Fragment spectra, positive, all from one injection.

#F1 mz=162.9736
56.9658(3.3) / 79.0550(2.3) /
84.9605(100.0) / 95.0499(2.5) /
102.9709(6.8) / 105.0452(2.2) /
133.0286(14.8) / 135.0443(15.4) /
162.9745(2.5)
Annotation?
Probably not a sample metabolite as such: calcium adduct ion, CaC3H7O3S+. Estimated probability 0.60. RT 2.6 min.

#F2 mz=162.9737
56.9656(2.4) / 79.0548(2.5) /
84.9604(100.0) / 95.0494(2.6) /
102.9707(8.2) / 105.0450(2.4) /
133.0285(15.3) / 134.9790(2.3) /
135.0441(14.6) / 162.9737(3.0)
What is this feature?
Probably not a sample metabolite as such: calcium adduct ion, CaC3H7O3S+. Estimated probability 0.60. RT 2.6 min.

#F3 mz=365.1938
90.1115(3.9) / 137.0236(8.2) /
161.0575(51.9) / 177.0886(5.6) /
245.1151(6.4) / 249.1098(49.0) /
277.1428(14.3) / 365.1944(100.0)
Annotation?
C18H30NaO6+; most likely C18H30O6 as [M+Na]+. No structure assigned. A better scan would help confirm this. Estimated probability 0.87. RT 2.6 min.
Annotated peaks: 137.0236 C7H5O3+; 161.0575 C8H10NaO2+; 177.0886 C9H14NaO2+; 245.1151 C13H18NaO3+; 249.1098 C12H18NaO4+; 277.1428 C14H22NaO4+ loss of C4H8O2; 365.1944 C18H30NaO6+ (precursor)

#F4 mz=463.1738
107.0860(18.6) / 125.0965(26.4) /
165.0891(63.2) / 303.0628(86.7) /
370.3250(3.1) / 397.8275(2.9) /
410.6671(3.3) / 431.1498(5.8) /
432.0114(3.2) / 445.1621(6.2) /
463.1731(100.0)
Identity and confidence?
C25H28NaO7+; most likely C25H28O7 as [M+Na]+. No structure assigned. Estimated probability 0.84. RT 2.8 min.
Annotated peaks: 107.0860 C8H11+; 125.0965 C8H13O+; 165.0891 C8H14NaO2+; 303.0628 C17H12NaO4+; 445.1621 C25H26NaO6+ loss of H2O; 463.1731 C25H28NaO7+ (precursor)

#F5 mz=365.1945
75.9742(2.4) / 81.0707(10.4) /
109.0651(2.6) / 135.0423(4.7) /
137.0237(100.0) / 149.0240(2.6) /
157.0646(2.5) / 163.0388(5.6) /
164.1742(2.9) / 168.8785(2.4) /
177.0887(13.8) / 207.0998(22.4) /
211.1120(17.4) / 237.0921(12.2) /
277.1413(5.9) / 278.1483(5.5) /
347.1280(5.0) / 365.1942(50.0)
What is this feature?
C18H30NaO6+; most likely C18H30O6 as [M+Na]+. No structure assigned. A better scan would help confirm this. Estimated probability 0.89. RT 2.7 min.
Annotated peaks: 81.0707 C6H9+; 135.0423 C6H8NaO2+; 137.0237 C7H5O3+; 163.0388 C9H7O3+; 177.0887 C9H14NaO2+; 207.0998 C10H16NaO3+; 211.1120 C15H15O+; 277.1413 C14H22NaO4+ loss of C4H8O2; 365.1942 C18H30NaO6+ (precursor)

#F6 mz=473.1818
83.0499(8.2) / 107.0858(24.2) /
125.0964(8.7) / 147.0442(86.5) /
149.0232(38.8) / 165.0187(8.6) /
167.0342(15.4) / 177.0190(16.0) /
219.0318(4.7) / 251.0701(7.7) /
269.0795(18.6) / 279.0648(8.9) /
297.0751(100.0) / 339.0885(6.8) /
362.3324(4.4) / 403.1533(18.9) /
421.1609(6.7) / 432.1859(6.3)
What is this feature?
Fragments with one fitting formula: 125.0964 C8H13O+, 107.0858 C8H11+, 83.0499 C5H7O+. No formula scored well. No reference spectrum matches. RT 2.7 min.

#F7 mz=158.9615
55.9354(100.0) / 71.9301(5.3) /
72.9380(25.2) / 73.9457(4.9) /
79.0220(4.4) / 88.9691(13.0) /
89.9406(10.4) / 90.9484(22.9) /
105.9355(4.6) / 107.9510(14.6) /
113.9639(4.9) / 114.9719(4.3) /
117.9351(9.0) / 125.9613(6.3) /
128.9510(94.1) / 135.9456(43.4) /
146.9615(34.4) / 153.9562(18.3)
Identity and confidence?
Likely inorganic or metal-containing ion. Estimated probability 0.80. RT 2.5 min.

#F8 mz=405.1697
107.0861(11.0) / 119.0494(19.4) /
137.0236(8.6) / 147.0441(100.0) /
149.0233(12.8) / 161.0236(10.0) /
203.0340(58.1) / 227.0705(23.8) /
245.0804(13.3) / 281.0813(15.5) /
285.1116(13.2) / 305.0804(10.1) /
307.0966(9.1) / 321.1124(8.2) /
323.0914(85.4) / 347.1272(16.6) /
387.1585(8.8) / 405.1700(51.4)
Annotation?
C25H25O5+; most likely C25H24O5 as [M+H]+. No structure assigned. Estimated probability 0.82. RT 2.7 min.
Annotated peaks: 107.0861 C8H11+; 119.0494 C8H7O+; 137.0236 C7H5O3+; 147.0441 C9H7O2+; 149.0233 C8H5O3+; 161.0236 C9H5O3+; 203.0340 C11H7O4+; 227.0705 C14H11O3+; 281.0813 C17H13O4+; 307.0966 C19H15O4+ loss of C6H10O; 321.1124 C20H17O4+ loss of C5H8O; 323.0914 C19H15O5+ loss of C6H10; 405.1700 C25H25O5+ (precursor)

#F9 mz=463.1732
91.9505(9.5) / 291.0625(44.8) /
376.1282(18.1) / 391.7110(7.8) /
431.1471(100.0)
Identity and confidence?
C25H28NaO7+; most likely C25H28O7 as [M+Na]+. No structure assigned. A better scan would help confirm this. Estimated probability 0.79. RT 2.5 min.
Annotated peaks: 376.1282 C21H21NaO5+•; 431.1471 C24H24NaO6+ loss of CH4O

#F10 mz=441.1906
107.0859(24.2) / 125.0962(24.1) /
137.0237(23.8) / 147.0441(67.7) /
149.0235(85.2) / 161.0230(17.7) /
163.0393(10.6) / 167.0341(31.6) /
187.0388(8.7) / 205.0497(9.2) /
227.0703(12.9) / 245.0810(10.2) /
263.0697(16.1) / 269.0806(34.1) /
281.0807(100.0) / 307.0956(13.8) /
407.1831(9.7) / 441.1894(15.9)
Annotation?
C25H29O7+; most likely C25H28O7 as [M+H]+. No structure assigned. Estimated probability 0.78. RT 2.7 min.
Annotated peaks: 107.0859 C8H11+; 125.0962 C8H13O+; 137.0237 C7H5O3+; 147.0441 C9H7O2+; 149.0235 C8H5O3+; 161.0230 C9H5O3+; 163.0393 C9H7O3+; 167.0341 C8H7O4+; 187.0388 C11H7O3+; 205.0497 C11H9O4+; 227.0703 C14H11O3+; 245.0810 C14H13O4+; 441.1894 C25H29O7+ (precursor)

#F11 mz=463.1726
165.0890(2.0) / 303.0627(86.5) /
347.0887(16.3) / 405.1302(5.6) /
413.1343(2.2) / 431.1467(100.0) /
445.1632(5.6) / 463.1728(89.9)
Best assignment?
C25H28NaO7+; most likely C25H28O7 as [M+Na]+. No structure assigned. Estimated probability 0.78. RT 2.6 min.
Annotated peaks: 303.0627 C17H12NaO4+; 431.1467 C24H24NaO6+ loss of CH4O; 445.1632 C25H26NaO6+ loss of H2O; 463.1728 C25H28NaO7+ (precursor)

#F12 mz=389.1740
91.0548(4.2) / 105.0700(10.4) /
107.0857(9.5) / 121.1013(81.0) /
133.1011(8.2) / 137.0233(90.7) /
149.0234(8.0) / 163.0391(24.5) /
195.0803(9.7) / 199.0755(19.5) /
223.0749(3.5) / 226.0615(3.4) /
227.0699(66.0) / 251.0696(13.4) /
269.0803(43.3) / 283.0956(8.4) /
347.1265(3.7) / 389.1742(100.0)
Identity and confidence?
Tentative composition C25H25O4+. Estimated probability 0.53. RT 2.6 min.
Annotated peaks: 91.0548 C7H7+; 105.0700 C8H9+; 107.0857 C8H11+; 121.1013 C9H13+; 133.1011 C10H13+; 137.0233 C7H5O3+; 149.0234 C8H5O3+; 163.0391 C9H7O3+; 195.0803 C14H11O+; 199.0755 C13H11O2+; 389.1742 C25H25O4+ (precursor)

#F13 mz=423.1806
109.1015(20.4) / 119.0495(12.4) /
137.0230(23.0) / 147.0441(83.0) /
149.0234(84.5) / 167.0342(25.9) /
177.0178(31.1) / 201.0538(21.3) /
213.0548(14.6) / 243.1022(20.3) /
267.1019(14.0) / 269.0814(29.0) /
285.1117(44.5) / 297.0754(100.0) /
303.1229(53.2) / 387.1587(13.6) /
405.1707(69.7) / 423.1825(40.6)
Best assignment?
C25H27O6+; most likely C25H26O6 as [M+H]+. No structure assigned. Estimated probability 0.80. RT 2.6 min.
Annotated peaks: 109.1015 C8H13+; 119.0495 C8H7O+; 137.0230 C7H5O3+; 147.0441 C9H7O2+; 149.0234 C8H5O3+; 167.0342 C8H7O4+; 213.0548 C13H9O3+; 243.1022 C15H15O3+; 267.1019 C17H15O3+; 269.0814 C16H13O4+; 303.1229 C17H19O5+; 405.1707 C25H25O5+ loss of H2O; 423.1825 C25H27O6+ (precursor)

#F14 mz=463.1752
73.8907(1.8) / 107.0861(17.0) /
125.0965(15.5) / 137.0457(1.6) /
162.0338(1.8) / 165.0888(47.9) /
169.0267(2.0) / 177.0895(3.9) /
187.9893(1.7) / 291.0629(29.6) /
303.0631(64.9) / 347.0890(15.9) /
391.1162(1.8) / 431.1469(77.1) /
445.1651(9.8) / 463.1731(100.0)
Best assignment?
C25H28NaO7+; most likely C25H28O7 as [M+Na]+. No structure assigned. Estimated probability 0.84. RT 2.6 min.
Annotated peaks: 107.0861 C8H11+; 125.0965 C8H13O+; 165.0888 C8H14NaO2+; 177.0895 C9H14NaO2+; 291.0629 C16H12NaO4+; 303.0631 C17H12NaO4+; 347.0890 C19H16NaO5+; 431.1469 C24H24NaO6+ loss of CH4O; 445.1651 C25H26NaO6+ loss of H2O; 463.1731 C25H28NaO7+ (precursor)

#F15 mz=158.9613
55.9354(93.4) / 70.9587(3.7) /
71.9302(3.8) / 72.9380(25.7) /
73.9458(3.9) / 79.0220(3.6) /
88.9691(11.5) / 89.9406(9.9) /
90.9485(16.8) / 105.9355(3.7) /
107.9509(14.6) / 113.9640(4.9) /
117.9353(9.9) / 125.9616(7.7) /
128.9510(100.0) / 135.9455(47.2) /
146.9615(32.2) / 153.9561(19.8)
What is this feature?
Likely inorganic or metal-containing ion. Estimated probability 0.80. RT 2.6 min.

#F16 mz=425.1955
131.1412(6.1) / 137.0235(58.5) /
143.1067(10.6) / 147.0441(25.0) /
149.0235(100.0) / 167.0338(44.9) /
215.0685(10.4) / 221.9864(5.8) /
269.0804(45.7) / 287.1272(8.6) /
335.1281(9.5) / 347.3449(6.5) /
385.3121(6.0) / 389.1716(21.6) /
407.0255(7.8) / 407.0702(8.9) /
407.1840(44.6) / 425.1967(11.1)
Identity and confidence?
C25H29O6+; most likely C25H28O6 as [M+H]+. No structure assigned. A better scan would help confirm this. Estimated probability 0.86. RT 2.5 min.
Annotated peaks: 137.0235 C7H5O3+; 143.1067 C8H15O2+; 147.0441 C9H7O2+; 149.0235 C8H5O3+; 167.0338 C8H7O4+; 335.1281 C21H19O4+ loss of C4H10O2; 425.1967 C25H29O6+ (precursor)

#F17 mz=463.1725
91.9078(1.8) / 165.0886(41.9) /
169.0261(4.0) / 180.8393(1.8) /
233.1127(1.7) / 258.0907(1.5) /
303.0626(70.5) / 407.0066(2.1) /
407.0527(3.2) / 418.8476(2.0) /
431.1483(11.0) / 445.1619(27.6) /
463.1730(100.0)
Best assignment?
C25H28NaO7+; most likely C25H28O7 as [M+Na]+. No structure assigned. RT 2.6 min.

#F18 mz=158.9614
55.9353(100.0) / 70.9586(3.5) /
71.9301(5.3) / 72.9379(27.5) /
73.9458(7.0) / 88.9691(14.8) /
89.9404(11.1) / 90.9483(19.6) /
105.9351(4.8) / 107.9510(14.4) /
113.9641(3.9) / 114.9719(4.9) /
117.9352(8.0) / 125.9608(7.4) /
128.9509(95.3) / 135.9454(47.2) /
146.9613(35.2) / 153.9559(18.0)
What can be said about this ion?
Likely inorganic or metal-containing ion. Estimated probability 0.80. RT 2.6 min.

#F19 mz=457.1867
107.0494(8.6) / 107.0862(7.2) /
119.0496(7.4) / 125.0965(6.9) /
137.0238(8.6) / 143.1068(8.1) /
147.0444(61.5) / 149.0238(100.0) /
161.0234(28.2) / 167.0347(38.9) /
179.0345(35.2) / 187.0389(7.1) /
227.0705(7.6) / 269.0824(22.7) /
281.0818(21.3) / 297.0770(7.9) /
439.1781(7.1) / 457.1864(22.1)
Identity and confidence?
C25H29O8+; most likely C25H28O8 as [M+H]+. No structure assigned. Estimated probability 0.86. RT 2.7 min.
Annotated peaks: 107.0494 C7H7O+; 107.0862 C8H11+; 119.0496 C8H7O+; 125.0965 C8H13O+; 137.0238 C7H5O3+; 143.1068 C8H15O2+; 147.0444 C9H7O2+; 149.0238 C8H5O3+; 161.0234 C9H5O3+; 167.0347 C8H7O4+; 179.0345 C9H7O4+; 187.0389 C11H7O3+; 227.0705 C14H11O3+; 269.0824 C16H13O4+; 281.0818 C17H13O4+; 297.0770 C17H13O5+; 439.1781 C25H27O7+ loss of H2O; 457.1864 C25H29O8+ (precursor)

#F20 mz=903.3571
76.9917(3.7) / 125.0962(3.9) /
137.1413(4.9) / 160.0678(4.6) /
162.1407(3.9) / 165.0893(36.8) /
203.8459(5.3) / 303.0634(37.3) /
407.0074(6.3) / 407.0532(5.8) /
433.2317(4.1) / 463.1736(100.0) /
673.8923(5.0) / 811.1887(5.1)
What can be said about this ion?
Tentative composition C50H56NaO14+. Estimated probability 0.55. RT 2.7 min.
Annotated peaks: 165.0893 C8H14NaO2+; 303.0634 C17H12NaO4+; 407.0532 C23H12NaO6+; 463.1736 C25H28NaO7+

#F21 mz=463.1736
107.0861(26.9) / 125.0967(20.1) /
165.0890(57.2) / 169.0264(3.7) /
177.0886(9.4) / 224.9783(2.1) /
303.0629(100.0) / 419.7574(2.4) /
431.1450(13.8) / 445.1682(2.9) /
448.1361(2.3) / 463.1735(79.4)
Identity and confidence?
C25H28NaO7+; most likely C25H28O7 as [M+Na]+. No structure assigned. Estimated probability 0.85. RT 2.7 min.
Annotated peaks: 107.0861 C8H11+; 125.0967 C8H13O+; 165.0890 C8H14NaO2+; 177.0886 C9H14NaO2+; 303.0629 C17H12NaO4+; 463.1735 C25H28NaO7+ (precursor)

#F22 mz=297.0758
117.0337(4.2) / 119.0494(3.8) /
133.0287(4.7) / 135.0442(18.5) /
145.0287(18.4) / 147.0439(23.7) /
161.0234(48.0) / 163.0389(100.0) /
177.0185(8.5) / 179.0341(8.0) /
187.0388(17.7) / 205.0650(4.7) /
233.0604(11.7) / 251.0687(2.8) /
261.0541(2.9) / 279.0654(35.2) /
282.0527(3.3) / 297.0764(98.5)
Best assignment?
C17H13O5+; most likely C17H12O5 as [M+H]+. No structure assigned. Estimated probability 0.77. RT 2.5 min.
Annotated peaks: 117.0337 C8H5O+; 133.0287 C8H5O2+; 135.0442 C8H7O2+; 145.0287 C9H5O2+; 147.0439 C9H7O2+; 161.0234 C9H5O3+; 163.0389 C9H7O3+; 177.0185 C9H5O4+; 179.0341 C9H7O4+; 187.0388 C11H7O3+; 205.0650 C15H9O+ loss of C2H4O4; 233.0604 C16H9O2+ loss of CH2O2 + H2O; 279.0654 C17H11O4+ loss of H2O; 297.0764 C17H13O5+ (precursor)
Structure candidates for C17H12O5 [M+H]+, most likely first: O=C(C=Cc1ccc(O)c(O)c1)c1ccc2occc2c1O (0.40); O=C(C=Cc1ccc(O)c(O)c1)c1cc2ccoc2cc1O (0.09); O=C1CC(c2ccc(O)c(O)c2)Oc2c1ccc1occc21 (in silico) (0.04); not listed (0.47)

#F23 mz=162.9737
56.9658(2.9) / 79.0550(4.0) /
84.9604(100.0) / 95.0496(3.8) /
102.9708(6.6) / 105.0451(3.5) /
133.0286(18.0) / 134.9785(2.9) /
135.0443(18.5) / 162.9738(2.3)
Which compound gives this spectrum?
Probably not a sample metabolite as such: calcium adduct ion, CaC3H7O3S+. Estimated probability 0.60. RT 2.5 min.

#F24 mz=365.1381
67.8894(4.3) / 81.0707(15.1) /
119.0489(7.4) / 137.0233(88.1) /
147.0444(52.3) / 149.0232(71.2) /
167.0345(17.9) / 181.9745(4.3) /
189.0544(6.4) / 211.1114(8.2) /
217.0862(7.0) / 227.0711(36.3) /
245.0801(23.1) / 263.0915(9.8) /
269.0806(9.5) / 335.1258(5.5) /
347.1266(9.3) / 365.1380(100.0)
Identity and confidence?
Tentative composition C22H21O5+. Estimated probability 0.74. RT 2.6 min.
Annotated peaks: 81.0707 C6H9+; 119.0489 C8H7O+; 137.0233 C7H5O3+; 147.0444 C9H7O2+; 149.0232 C8H5O3+; 167.0345 C8H7O4+; 189.0544 C11H9O3+; 217.0862 C13H13O3+; 227.0711 C14H11O3+; 263.0915 C14H15O5+; 365.1380 C22H21O5+ (precursor)

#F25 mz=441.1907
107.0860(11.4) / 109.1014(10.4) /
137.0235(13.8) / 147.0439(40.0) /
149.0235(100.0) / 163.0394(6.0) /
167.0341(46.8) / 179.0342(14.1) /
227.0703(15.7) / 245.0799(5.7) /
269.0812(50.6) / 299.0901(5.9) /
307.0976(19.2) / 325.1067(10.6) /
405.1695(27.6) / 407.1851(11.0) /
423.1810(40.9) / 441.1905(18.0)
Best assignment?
C25H29O7+; most likely C25H28O7 as [M+H]+. No structure assigned. Estimated probability 0.77. RT 2.5 min.
Annotated peaks: 107.0860 C8H11+; 109.1014 C8H13+; 137.0235 C7H5O3+; 147.0439 C9H7O2+; 149.0235 C8H5O3+; 163.0394 C9H7O3+; 167.0341 C8H7O4+; 179.0342 C9H7O4+; 227.0703 C14H11O3+; 269.0812 C16H13O4+; 307.0976 C19H15O4+; 405.1695 C25H25O5+ loss of 2 H2O; 423.1810 C25H27O6+ loss of H2O; 441.1905 C25H29O7+ (precursor)

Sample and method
Source: Baliospermum solanifolium
MS platform: Q Exactive
Study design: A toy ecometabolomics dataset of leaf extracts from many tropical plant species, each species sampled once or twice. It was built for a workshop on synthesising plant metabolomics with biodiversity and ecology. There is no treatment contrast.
Run details: method: Q Exactive, reverse phase C18, ESI positive; material: leaves; extract: ethyl acetate (100%)
Dataset: sdiv ecometabolomics toydataset
